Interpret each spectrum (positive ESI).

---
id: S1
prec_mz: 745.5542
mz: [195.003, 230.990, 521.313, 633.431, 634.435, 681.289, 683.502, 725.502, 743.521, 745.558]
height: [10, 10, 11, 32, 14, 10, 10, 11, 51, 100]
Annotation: Best ion formula, uncertain: C45H77O8+. A better scan would help confirm this. RT 11.3 min.

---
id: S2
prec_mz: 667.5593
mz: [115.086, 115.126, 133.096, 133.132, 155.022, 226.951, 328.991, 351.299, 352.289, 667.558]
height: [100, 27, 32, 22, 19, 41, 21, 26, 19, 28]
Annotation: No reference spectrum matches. No formula scored well. Fragments with one fitting formula: 133.096 C5H13N2O2+, 115.086 C5H11N2O+. RT 11.3 min.

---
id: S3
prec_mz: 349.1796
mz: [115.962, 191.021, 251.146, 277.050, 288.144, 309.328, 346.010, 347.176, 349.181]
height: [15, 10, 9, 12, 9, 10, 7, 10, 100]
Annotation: Best ion formula, uncertain: C18H23F2N4O+. A better scan would help confirm this. RT 12.1 min.

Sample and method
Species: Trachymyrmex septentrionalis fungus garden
Mass spectrometer: maXis
Material: fungus garden
Method: C18 UHPLC, maXis Q-TOF ESI
Extract: DCM:MeOH 2:1
Data set: 20180213 NSF FGA metadata MassIVE
Accession: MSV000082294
